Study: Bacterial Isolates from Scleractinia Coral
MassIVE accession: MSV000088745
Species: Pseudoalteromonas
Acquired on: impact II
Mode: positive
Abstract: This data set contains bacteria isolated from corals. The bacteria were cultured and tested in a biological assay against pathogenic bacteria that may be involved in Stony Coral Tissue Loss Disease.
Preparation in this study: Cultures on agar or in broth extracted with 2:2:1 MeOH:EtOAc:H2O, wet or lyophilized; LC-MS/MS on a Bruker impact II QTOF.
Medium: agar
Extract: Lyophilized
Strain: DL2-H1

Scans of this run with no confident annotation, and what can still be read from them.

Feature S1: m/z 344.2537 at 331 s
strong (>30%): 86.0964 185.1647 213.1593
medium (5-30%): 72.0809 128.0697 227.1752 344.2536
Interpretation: [M+H]+ of C17H33N3O4; a weak lead is Val-Leu-Ile, CCC(C)C(NC(=O)C(CC(C)C)NC(=O)C(N)C(C)C)C(=O)O or something close to it.
Possible structures for C17H33N3O4 [M+H]+ (probability): Val-Ile-Ile, CCC(C)C(NC(=O)C(NC(=O)C(N)C(C)C)C(C)CC)C(=O)O: 0.06; Val-Ile-Leu, CCC(C)C(NC(=O)C(N)C(C)C)C(=O)NC(CC(C)C)C(=O)O: 0.04; Val-Leu-Ile, CCC(C)C(NC(=O)C(CC(C)C)NC(=O)C(N)C(C)C)C(=O)O: 0.03; not listed: 0.87
Peak formulas, by exact mass: m/z 72.0809 C4H10N+; m/z 86.0964 C5H12N+; m/z 128.0697 C6H10NO2+; m/z 185.1647 C10H21N2O+; m/z 213.1593 C11H21N2O2+; m/z 227.1752 C12H23N2O2+; m/z 344.2536 C17H34N3O4+ (precursor)

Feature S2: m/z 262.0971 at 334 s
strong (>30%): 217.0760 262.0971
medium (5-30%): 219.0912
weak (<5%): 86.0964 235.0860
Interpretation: [M+H]+ of C16H11N3O; best candidate, uncertain: 10H-indolo[3,2-b]quinoline-11-carboxamide, NC(=O)c1c2ccccc2nc2c1[nH]c1ccccc12.
Possible structures for C16H11N3O [M+H]+ (probability): 10H-indolo[3,2-b]quinoline-11-carboxamide, NC(=O)c1c2ccccc2nc2c1[nH]c1ccccc12: 0.64; not listed: 0.36
Peak formulas, by exact mass: m/z 217.0760 C15H9N2+ (loss of CH3NO); m/z 219.0912 C15H11N2+ (loss of HNCO); m/z 235.0860 C15H11N2O+ (loss of HCN); m/z 262.0971 C16H12N3O+ (precursor)

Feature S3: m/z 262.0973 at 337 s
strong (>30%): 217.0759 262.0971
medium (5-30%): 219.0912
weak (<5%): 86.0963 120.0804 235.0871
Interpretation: [M+H]+ of C16H11N3O; best candidate, uncertain: 10H-indolo[3,2-b]quinoline-11-carboxamide, NC(=O)c1c2ccccc2nc2c1[nH]c1ccccc12.
Possible structures for C16H11N3O [M+H]+ (probability): 10H-indolo[3,2-b]quinoline-11-carboxamide, NC(=O)c1c2ccccc2nc2c1[nH]c1ccccc12: 0.64; not listed: 0.36
Peak formulas, by exact mass: m/z 217.0759 C15H9N2+ (loss of CH3NO); m/z 219.0912 C15H11N2+ (loss of HNCO); m/z 235.0871 C15H11N2O+ (loss of HCN); m/z 262.0971 C16H12N3O+ (precursor)

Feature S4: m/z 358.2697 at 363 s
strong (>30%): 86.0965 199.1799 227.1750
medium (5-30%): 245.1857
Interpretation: Ion C18H36N3O4+, likely [M+H]+ of C18H35N3O4; structure open.
Possible structures for C18H35N3O4 [M+H]+ (probability): Leu-leu-leu, CC(C)CC(N)C(=O)NC(CC(C)C)C(=O)NC(CC(C)C)C(=O)O: 0.15; Ile-Ile-Ile, CCC(C)C(N)C(=O)NC(C(=O)NC(C(=O)O)C(C)CC)C(C)CC: 0.04; not listed: 0.81
Peak formulas, by exact mass: m/z 86.0965 C5H12N+; m/z 199.1799 C11H23N2O+; m/z 227.1750 C12H23N2O2+; m/z 245.1857 C12H25N2O3+

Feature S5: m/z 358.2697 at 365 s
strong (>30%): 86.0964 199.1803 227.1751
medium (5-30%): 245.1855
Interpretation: Ion C18H36N3O4+, likely [M+H]+ of C18H35N3O4; structure open.
Possible structures for C18H35N3O4 [M+H]+ (probability): Leu-leu-leu, CC(C)CC(N)C(=O)NC(CC(C)C)C(=O)NC(CC(C)C)C(=O)O: 0.15; Ile-Ile-Ile, CCC(C)C(N)C(=O)NC(C(=O)NC(C(=O)O)C(C)CC)C(C)CC: 0.04; not listed: 0.81
Peak formulas, by exact mass: m/z 86.0964 C5H12N+; m/z 199.1803 C11H23N2O+; m/z 227.1751 C12H23N2O2+; m/z 245.1855 C12H25N2O3+

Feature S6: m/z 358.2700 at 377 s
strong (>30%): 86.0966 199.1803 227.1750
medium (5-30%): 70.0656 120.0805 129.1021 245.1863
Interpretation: Ion C18H36N3O4+, likely [M+H]+ of C18H35N3O4; structure open.
Possible structures for C18H35N3O4 [M+H]+ (probability): Leu-leu-leu, CC(C)CC(N)C(=O)NC(CC(C)C)C(=O)NC(CC(C)C)C(=O)O: 0.15; Ile-Ile-Ile, CCC(C)C(N)C(=O)NC(C(=O)NC(C(=O)O)C(C)CC)C(C)CC: 0.04; not listed: 0.81
Peak formulas, by exact mass: m/z 70.0656 C4H8N+; m/z 86.0966 C5H12N+; m/z 120.0805 C8H10N+; m/z 129.1021 C6H13N2O+; m/z 199.1803 C11H23N2O+; m/z 227.1750 C12H23N2O2+; m/z 245.1863 C12H25N2O3+

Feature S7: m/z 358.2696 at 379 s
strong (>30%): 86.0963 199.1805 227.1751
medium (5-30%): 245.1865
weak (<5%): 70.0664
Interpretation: Ion C18H36N3O4+, likely [M+H]+ of C18H35N3O4; structure open.
Possible structures for C18H35N3O4 [M+H]+ (probability): Leu-leu-leu, CC(C)CC(N)C(=O)NC(CC(C)C)C(=O)NC(CC(C)C)C(=O)O: 0.15; Ile-Ile-Ile, CCC(C)C(N)C(=O)NC(C(=O)NC(C(=O)O)C(C)CC)C(C)CC: 0.04; not listed: 0.81
Peak formulas, by exact mass: m/z 86.0963 C5H12N+; m/z 199.1805 C11H23N2O+; m/z 227.1751 C12H23N2O2+; m/z 245.1865 C12H25N2O3+

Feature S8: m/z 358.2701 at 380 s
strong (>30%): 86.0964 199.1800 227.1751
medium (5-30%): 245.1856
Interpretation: Ion C18H36N3O4+, likely [M+H]+ of C18H35N3O4; structure open.
Possible structures for C18H35N3O4 [M+H]+ (probability): Leu-leu-leu, CC(C)CC(N)C(=O)NC(CC(C)C)C(=O)NC(CC(C)C)C(=O)O: 0.15; Ile-Ile-Ile, CCC(C)C(N)C(=O)NC(C(=O)NC(C(=O)O)C(C)CC)C(C)CC: 0.04; not listed: 0.81
Peak formulas, by exact mass: m/z 86.0964 C5H12N+; m/z 199.1800 C11H23N2O+; m/z 227.1751 C12H23N2O2+; m/z 245.1856 C12H25N2O3+

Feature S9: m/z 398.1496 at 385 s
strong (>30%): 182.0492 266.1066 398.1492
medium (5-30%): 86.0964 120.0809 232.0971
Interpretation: [M+H]+ of C16H23N5O5S; best candidate, uncertain: 2-Methylthioribosyl-trans-zeatin, CSc1nc(NCC=C(C)CO)c2ncn(C3OC(CO)C(O)C3O)c2n1.
Possible structures for C16H23N5O5S [M+H]+ (probability): 2-Methylthioribosyl-trans-zeatin, CSc1nc(NCC=C(C)CO)c2ncn(C3OC(CO)C(O)C3O)c2n1: 0.68; not listed: 0.32
Peak formulas, by exact mass: m/z 86.0964 C5H12N+; m/z 120.0809 C8H10N+; m/z 232.0971 C13H14NO3+; m/z 266.1066 C11H16N5OS+; m/z 398.1492 C16H24N5O5S+ (precursor)

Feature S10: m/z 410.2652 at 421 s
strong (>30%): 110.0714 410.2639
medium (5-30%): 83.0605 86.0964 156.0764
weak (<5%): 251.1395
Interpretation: Ion formula probably C21H36N3O5+.
Possible structures for C21H35N3O5 [M+H]+ (probability): O=C(O)CCCCCCCCCCCCCC(=O)NC(Cc1cnc[nH]1)C(=O)O (in silico): 0.11; not listed: 0.89
Peak formulas, by exact mass: m/z 83.0605 C4H7N2+; m/z 86.0964 C5H12N+; m/z 110.0714 C5H8N3+; m/z 156.0764 C6H10N3O2+; m/z 251.1395 C13H19N2O3+; m/z 410.2639 C21H36N3O5+ (precursor)

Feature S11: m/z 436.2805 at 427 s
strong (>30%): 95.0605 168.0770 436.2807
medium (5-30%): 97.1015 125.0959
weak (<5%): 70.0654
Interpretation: By mass alone: 97.1015 C7H13+, 95.0605 C5H7N2+. Ranked ion formulas (unconfirmed): C23H38N3O5+, score 0.42. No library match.

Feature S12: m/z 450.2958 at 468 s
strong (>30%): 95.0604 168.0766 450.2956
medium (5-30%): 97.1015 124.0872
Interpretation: By mass alone: 97.1015 C7H13+, 95.0604 C5H7N2+. Ranked ion formulas (unconfirmed): C24H40N3O5+, score 0.38. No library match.

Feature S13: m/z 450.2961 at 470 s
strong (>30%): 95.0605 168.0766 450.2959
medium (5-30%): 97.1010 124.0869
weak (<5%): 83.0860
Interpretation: By mass alone: 97.1010 C7H13+, 95.0605 C5H7N2+, 83.0860 C6H11+. Ranked ion formulas (unconfirmed): C24H40N3O5+, score 0.43. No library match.

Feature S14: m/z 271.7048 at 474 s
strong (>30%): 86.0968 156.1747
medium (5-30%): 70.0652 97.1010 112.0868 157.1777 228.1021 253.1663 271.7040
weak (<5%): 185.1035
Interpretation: By mass alone: 70.0652 C4H8N+. Possible markers: 70.0652 (proline immonium). No confident formula. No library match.

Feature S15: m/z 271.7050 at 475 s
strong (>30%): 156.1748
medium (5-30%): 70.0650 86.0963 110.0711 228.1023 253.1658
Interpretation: By mass alone: 70.0650 C4H8N+. No confident formula. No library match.

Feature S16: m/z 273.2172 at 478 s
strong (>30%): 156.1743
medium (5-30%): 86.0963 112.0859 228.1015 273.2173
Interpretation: Ion formula probably C14H29N2O3+.
Peak formulas, by exact mass: m/z 86.0963 C5H12N+; m/z 156.1743 C10H22N+; m/z 273.2173 C14H29N2O3+ (precursor)

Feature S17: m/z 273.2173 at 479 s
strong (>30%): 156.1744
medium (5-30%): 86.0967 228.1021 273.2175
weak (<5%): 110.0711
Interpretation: Ion formula probably C14H29N2O3+. Class: Carboxylic acids and derivatives.
Peak formulas, by exact mass: m/z 86.0967 C5H12N+; m/z 156.1744 C10H22N+; m/z 273.2175 C14H29N2O3+ (precursor)

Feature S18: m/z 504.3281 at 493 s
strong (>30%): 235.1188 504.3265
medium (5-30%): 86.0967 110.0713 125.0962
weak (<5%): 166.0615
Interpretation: By mass alone: 86.0967 C5H12N+. Ranked ion formulas (unconfirmed): C24H46N3O8+, score 0.13. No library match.

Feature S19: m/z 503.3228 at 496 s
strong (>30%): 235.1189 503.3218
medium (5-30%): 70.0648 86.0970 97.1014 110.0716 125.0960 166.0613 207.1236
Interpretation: By mass alone: 97.1014 C7H13+, 86.0970 C5H12N+, 70.0648 C4H8N+. Ranked ion formulas (unconfirmed): C27H43N4O5+, score 0.14. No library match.

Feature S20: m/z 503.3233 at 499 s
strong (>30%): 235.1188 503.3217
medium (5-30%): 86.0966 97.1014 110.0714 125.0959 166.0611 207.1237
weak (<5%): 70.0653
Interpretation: By mass alone: 97.1014 C7H13+, 86.0966 C5H12N+. Ranked ion formulas (unconfirmed): C27H43N4O5+, score 0.36. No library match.

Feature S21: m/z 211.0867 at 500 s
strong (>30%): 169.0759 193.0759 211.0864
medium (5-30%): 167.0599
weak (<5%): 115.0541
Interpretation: [M+H]+ of C13H10N2O, probably 1-acetyl beta carboline, CC(=O)c1nccc2c1[nH]c1ccccc12.
Possible structures for C13H10N2O [M+H]+ (probability): 1-acetyl beta carboline, CC(=O)c1nccc2c1[nH]c1ccccc12: 0.74; 1-(3H-benzo[e]benzimidazol-2-yl)ethanone, CC(=O)c1nc2c(ccc3ccccc32)[nH]1: 0.05; not listed: 0.21
Peak formulas, by exact mass: m/z 115.0541 C9H7+ (loss of C4H4N2O); m/z 167.0599 C11H7N2+ (loss of C2H4O); m/z 169.0759 C11H9N2+ (loss of C2H2O); m/z 193.0759 C13H9N2+ (loss of H2O); m/z 211.0864 C13H11N2O+ (precursor)

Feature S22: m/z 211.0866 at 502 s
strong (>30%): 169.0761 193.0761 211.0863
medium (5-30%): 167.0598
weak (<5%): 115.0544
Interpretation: [M+H]+ of C13H10N2O, probably 1-acetyl beta carboline, CC(=O)c1nccc2c1[nH]c1ccccc12.
Possible structures for C13H10N2O [M+H]+ (probability): 1-acetyl beta carboline, CC(=O)c1nccc2c1[nH]c1ccccc12: 0.74; 1-(3H-benzo[e]benzimidazol-2-yl)ethanone, CC(=O)c1nc2c(ccc3ccccc32)[nH]1: 0.05; not listed: 0.21
Peak formulas, by exact mass: m/z 115.0544 C9H7+ (loss of C4H4N2O); m/z 167.0598 C11H7N2+ (loss of C2H4O); m/z 169.0761 C11H9N2+ (loss of C2H2O); m/z 193.0761 C13H9N2+ (loss of H2O); m/z 211.0863 C13H11N2O+ (precursor)

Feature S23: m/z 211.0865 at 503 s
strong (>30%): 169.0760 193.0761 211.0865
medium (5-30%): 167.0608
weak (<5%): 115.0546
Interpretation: [M+H]+ of C13H10N2O, probably 1-acetyl beta carboline, CC(=O)c1nccc2c1[nH]c1ccccc12.
Possible structures for C13H10N2O [M+H]+ (probability): 1-acetyl beta carboline, CC(=O)c1nccc2c1[nH]c1ccccc12: 0.74; 1-(3H-benzo[e]benzimidazol-2-yl)ethanone, CC(=O)c1nc2c(ccc3ccccc32)[nH]1: 0.05; not listed: 0.21
Peak formulas, by exact mass: m/z 115.0546 C9H7+ (loss of C4H4N2O); m/z 167.0608 C11H7N2+ (loss of C2H4O); m/z 169.0760 C11H9N2+ (loss of C2H2O); m/z 193.0761 C13H9N2+ (loss of H2O); m/z 211.0865 C13H11N2O+ (precursor)

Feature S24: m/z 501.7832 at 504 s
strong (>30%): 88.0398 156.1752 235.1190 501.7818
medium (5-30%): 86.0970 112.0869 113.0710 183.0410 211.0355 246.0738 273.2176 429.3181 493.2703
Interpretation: By mass alone: 156.1752 C10H22N+, 113.0710 C5H9N2O+, 88.0398 C3H6NO2+, 86.0970 C5H12N+. Possible markers: 86.0970 (leucine or isoleucine immonium). No confident formula. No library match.

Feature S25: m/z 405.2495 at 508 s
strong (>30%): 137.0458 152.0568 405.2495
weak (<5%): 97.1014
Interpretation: Ion formula probably C21H33N4O4+.
Possible structures for C21H32N4O4 [M+H]+ (probability): O=C(O)CCCCCCCCCCCCCCC(=O)Oc1ncnc2nc[nH]c12 (in silico): 0.10; O=C(O)CCCCCCCCCCCCCCC(=O)n1cnc2c(=O)[nH]cnc21 (in silico): 0.05; not listed: 0.85
Peak formulas, by exact mass: m/z 97.1014 C7H13+; m/z 137.0458 C5H5N4O+; m/z 405.2495 C21H33N4O4+ (precursor)

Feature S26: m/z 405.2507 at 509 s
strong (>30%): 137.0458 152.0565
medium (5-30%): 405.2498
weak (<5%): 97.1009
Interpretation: Ion formula probably C21H33N4O4+.
Possible structures for C21H32N4O4 [M+H]+ (probability): O=C(O)CCCCCCCCCCCCCCC(=O)Oc1ncnc2nc[nH]c12 (in silico): 0.10; O=C(O)CCCCCCCCCCCCCCC(=O)n1cnc2c(=O)[nH]cnc21 (in silico): 0.05; not listed: 0.85
Peak formulas, by exact mass: m/z 97.1009 C7H13+; m/z 137.0458 C5H5N4O+; m/z 405.2498 C21H33N4O4+ (precursor)

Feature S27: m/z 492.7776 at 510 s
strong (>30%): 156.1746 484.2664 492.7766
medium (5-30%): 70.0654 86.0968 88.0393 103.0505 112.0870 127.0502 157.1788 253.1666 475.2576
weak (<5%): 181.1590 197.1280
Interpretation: By mass alone: 156.1746 C10H22N+, 88.0393 C3H6NO2+, 86.0968 C5H12N+, 70.0654 C4H8N+. Possible markers: 86.0968 (leucine or isoleucine immonium), 70.0654 (proline immonium). No confident formula. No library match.

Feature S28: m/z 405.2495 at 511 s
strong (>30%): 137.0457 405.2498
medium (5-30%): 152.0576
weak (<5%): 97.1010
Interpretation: Ion formula probably C21H33N4O4+.
Possible structures for C21H32N4O4 [M+H]+ (probability): O=C(O)CCCCCCCCCCCCCCC(=O)Oc1ncnc2nc[nH]c12 (in silico): 0.10; O=C(O)CCCCCCCCCCCCCCC(=O)n1cnc2c(=O)[nH]cnc21 (in silico): 0.05; not listed: 0.85
Peak formulas, by exact mass: m/z 97.1010 C7H13+; m/z 137.0457 C5H5N4O+; m/z 152.0576 C7H8N2O2+•; m/z 405.2498 C21H33N4O4+ (precursor)

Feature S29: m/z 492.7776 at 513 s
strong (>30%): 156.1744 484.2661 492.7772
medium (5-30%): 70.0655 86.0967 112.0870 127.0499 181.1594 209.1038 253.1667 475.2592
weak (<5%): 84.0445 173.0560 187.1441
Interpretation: By mass alone: 156.1744 C10H22N+, 127.0499 C5H7N2O2+, 86.0967 C5H12N+, 84.0445 C4H6NO+, 70.0655 C4H8N+. Possible markers: 86.0967 (leucine or isoleucine immonium), 70.0655 (proline immonium). No confident formula. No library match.
